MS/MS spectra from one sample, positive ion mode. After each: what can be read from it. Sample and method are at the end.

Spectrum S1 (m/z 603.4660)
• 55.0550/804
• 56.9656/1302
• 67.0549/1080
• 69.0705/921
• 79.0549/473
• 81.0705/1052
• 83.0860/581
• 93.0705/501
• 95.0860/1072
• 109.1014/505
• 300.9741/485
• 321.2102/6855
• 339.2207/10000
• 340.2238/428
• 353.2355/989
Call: By mass alone: 109.1014 C8H13+, 95.0860 C7H11+, 93.0705 C7H9+, 83.0860 C6H11+, 81.0705 C6H9+, 69.0705 C5H9+, 67.0549 C5H7+. Retention time: 10.6 min. Collision energy 40.

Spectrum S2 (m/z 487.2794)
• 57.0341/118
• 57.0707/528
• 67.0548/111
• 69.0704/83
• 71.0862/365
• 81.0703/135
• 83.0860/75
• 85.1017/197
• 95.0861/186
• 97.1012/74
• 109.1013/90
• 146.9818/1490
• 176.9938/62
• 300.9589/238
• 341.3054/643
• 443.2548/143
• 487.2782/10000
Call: Ion C23H45NaO7P+, likely [M+Na]+ of C23H45O7P; structure open. Estimated probability 0.82. Retention time: 10.6 min. Collision energy 40.
Annotated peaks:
- m/z 57.0341 C3H5O+
- m/z 57.0707 C4H9+
- m/z 67.0548 C5H7+
- m/z 69.0704 C5H9+
- m/z 71.0862 C5H11+
- m/z 81.0703 C6H9+
- m/z 83.0860 C6H11+
- m/z 85.1017 C6H13+
- m/z 95.0861 C7H11+
- m/z 97.1012 C7H13+
- m/z 109.1013 C8H13+
- m/z 146.9818 C2H5NaO4P+
- m/z 176.9938 C3H7NaO5P+
- m/z 341.3054 C21H41O3+
- m/z 443.2548 C21H41NaO6P+ (C2H4O lost)
- m/z 487.2782 precursor
Chance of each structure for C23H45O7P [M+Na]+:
- CCCCCCCCCCCCCCCCCC(=O)OCC(O)COP1(=O)OCCO1 (in silico), p=19%
- none of these, p=81%

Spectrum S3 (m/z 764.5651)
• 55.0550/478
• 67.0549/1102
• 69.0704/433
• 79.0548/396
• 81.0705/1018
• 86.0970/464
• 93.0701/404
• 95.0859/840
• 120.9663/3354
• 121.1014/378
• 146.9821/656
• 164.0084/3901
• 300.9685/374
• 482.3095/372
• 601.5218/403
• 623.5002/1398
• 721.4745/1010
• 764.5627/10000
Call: By mass alone: 121.1014 C9H13+, 95.0859 C7H11+, 93.0701 C7H9+, 86.0970 C5H12N+, 81.0705 C6H9+, 79.0548 C6H7+, 69.0704 C5H9+, 67.0549 C5H7+. The spectrum may be mixed. Retention time: 10.6 min. Collision energy 40.

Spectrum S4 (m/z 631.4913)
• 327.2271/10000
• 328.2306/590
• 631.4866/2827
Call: Composition C37H68NaO6+; not identified further. A better scan would help confirm this. The spectrum may be mixed. Retention time: 10.6 min. Collision energy 40.

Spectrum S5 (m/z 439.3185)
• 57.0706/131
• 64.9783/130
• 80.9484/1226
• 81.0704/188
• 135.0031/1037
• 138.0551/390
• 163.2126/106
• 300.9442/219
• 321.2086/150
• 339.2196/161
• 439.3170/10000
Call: By mass alone: 138.0551 C7H8NO2+, 81.0704 C6H9+, 57.0706 C4H9+. Retention time: 10.6 min. Collision energy 40.

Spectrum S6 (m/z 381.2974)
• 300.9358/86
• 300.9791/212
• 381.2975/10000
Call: Composition C21H42NaO4+; not identified further. Another ion of the same compound would help confirm this. Retention time: 10.6 min. Collision energy 40.

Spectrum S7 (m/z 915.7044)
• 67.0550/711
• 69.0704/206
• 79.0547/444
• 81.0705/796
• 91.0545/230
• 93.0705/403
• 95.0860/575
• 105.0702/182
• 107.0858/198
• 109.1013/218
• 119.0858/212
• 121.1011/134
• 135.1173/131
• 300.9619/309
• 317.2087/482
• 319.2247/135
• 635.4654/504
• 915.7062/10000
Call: Ion C57H96NaO7+, likely [M+Na]+ of C57H96O7; structure open. Estimated probability 0.81. Retention time: 10.6 min. Collision energy 40.
Annotated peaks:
- m/z 67.0550 C5H7+
- m/z 69.0704 C5H9+
- m/z 79.0547 C6H7+
- m/z 81.0705 C6H9+
- m/z 91.0545 C7H7+
- m/z 93.0705 C7H9+
- m/z 95.0860 C7H11+
- m/z 105.0702 C8H9+
- m/z 107.0858 C8H11+
- m/z 109.1013 C8H13+
- m/z 119.0858 C9H11+
- m/z 121.1011 C9H13+
- m/z 135.1173 C10H15+
- m/z 317.2087 C18H30NaO3+
- m/z 319.2247 C18H32NaO3+
- m/z 635.4654 C39H64NaO5+
- m/z 915.7062 precursor

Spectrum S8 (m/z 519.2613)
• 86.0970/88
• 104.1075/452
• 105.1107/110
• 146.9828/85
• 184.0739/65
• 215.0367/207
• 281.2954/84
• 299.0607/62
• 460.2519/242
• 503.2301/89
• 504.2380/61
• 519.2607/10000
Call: By mass alone: 104.1075 C5H14NO+, 86.0970 C5H12N+. Retention time: 10.6 min. Collision energy 40.

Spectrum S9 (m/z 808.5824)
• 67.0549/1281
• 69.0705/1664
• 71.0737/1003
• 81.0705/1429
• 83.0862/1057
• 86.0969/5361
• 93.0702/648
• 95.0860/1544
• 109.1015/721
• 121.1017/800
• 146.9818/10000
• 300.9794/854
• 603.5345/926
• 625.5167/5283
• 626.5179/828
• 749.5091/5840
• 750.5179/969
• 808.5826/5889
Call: Best ion formula, uncertain: C44H84NNaO8P+. Class: Glycerophospholipids. Estimated probability 0.77. Retention time: 10.6 min. Collision energy 40.
Annotated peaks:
- m/z 67.0549 C5H7+
- m/z 69.0705 C5H9+
- m/z 81.0705 C6H9+
- m/z 83.0862 C6H11+
- m/z 86.0969 C5H12N+
- m/z 93.0702 C7H9+
- m/z 95.0860 C7H11+
- m/z 109.1015 C8H13+
- m/z 121.1017 C9H13+
- m/z 146.9818 C2H5NaO4P+
- m/z 749.5091 C41H75NaO8P+ (C3H9N lost)
- m/z 808.5826 precursor

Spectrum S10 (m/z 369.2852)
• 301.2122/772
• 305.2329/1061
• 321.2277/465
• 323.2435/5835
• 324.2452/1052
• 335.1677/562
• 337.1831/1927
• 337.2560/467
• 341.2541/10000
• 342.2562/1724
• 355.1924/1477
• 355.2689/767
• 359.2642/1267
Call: Losses from the precursor: C2H4 to 341.2541, C2H6O to 323.2435. Retention time: 10.6 min. Collision energy 40.

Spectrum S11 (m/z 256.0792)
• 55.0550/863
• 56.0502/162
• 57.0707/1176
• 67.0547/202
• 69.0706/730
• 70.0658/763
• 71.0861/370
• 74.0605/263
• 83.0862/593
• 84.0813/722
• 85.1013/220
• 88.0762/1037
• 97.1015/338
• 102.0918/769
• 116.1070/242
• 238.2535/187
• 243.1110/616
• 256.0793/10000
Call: By mass alone: 116.1070 C6H14NO+, 102.0918 C5H12NO+, 88.0762 C4H10NO+, 84.0813 C5H10N+, 74.0605 C3H8NO+, 71.0861 C5H11+, 70.0658 C4H8N+, 69.0706 C5H9+, 67.0547 C5H7+, 56.0502 C3H6N+. The spectrum may be mixed. Retention time: 10.6 min. Collision energy 40.

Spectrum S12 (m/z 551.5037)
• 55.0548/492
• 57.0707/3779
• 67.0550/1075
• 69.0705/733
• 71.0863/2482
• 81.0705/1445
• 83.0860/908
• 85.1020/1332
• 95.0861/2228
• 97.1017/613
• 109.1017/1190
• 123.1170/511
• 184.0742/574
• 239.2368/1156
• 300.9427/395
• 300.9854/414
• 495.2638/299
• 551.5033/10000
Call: Best ion formula, uncertain: C35H67O4+. Retention time: 10.6 min. Collision energy 40.
Annotated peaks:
- m/z 55.0548 C4H7+
- m/z 57.0707 C4H9+
- m/z 67.0550 C5H7+
- m/z 69.0705 C5H9+
- m/z 71.0863 C5H11+
- m/z 81.0705 C6H9+
- m/z 83.0860 C6H11+
- m/z 85.1020 C6H13+
- m/z 95.0861 C7H11+
- m/z 97.1017 C7H13+
- m/z 109.1017 C8H13+
- m/z 123.1170 C9H15+
- m/z 239.2368 C16H31O+
- m/z 551.5033 precursor

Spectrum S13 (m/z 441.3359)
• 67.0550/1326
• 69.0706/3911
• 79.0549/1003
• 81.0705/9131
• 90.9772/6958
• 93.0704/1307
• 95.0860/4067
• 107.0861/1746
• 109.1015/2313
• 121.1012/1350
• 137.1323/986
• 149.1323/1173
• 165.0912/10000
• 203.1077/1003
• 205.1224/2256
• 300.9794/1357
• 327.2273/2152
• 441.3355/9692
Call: Ion C29H45O3+, likely [M+H]+ of C29H44O3; structure open. Class: Prenol lipids. Estimated probability 0.78. Retention time: 10.6 min. Collision energy 40.
Annotated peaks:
- m/z 67.0550 C5H7+
- m/z 69.0706 C5H9+
- m/z 79.0549 C6H7+
- m/z 81.0705 C6H9+
- m/z 93.0704 C7H9+
- m/z 95.0860 C7H11+
- m/z 107.0861 C8H11+
- m/z 109.1015 C8H13+
- m/z 121.1012 C9H13+
- m/z 137.1323 C10H17+
- m/z 149.1323 C11H17+
- m/z 165.0912 C10H13O2+
- m/z 203.1077 C13H15O2+
- m/z 205.1224 C13H17O2+
- m/z 441.3355 precursor
Chance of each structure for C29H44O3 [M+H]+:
- Vatiquinone, CC(C)=CCCC(C)=CCCC(C)=CCCC(C)(O)CCC1=C(C)C(=O)C(C)=C(C)C1=O, p=41%
- 13'-hydroxy-alpha-tocotrienol, CC(=CCCC(C)=CCCC(C)=CCCC1(C)CCc2c(C)c(O)c(C)c(C)c2O1)CO, p=13%
- CC(C)=CCCC(C)=CCCC(C)=CCCC1(C)CCc2c(CO)c(O)c(C)c(C)c2O1, p=6%
- none of these, p=40%

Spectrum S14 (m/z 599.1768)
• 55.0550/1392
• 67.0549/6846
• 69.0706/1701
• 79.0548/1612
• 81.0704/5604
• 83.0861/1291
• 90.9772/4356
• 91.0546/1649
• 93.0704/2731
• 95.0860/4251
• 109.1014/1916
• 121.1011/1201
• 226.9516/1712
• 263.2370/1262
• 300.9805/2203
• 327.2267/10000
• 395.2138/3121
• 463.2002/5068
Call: By mass alone: 121.1011 C9H13+, 109.1014 C8H13+, 95.0860 C7H11+, 93.0704 C7H9+, 91.0546 C7H7+, 83.0861 C6H11+, 81.0704 C6H9+, 79.0548 C6H7+, 69.0706 C5H9+, 67.0549 C5H7+. Retention time: 10.6 min. Collision energy 40.

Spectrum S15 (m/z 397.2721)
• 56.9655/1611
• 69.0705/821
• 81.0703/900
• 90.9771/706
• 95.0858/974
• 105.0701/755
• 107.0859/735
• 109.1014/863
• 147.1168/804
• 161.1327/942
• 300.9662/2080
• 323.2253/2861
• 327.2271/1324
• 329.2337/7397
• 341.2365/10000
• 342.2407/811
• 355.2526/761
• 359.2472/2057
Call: Best ion formula, uncertain: C21H42KO4+. Another ion of the same compound would help confirm this. Some main peaks are unassigned, so the spectrum may be mixed. Retention time: 10.6 min. Collision energy 40.

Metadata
Organism: Triticum aestivum
MS platform: Thermo Q Exactive HF-X Orbitrap
Sample metadata: strain: Zhoumai 22; extract: 80% methanol; material: grain; method: positive polarity, C18; chromatography: Reversed phase; Thermo Hypersil GOLD C18 (100 x 2.1mm, 1.9um); cultivar: ZM22
Data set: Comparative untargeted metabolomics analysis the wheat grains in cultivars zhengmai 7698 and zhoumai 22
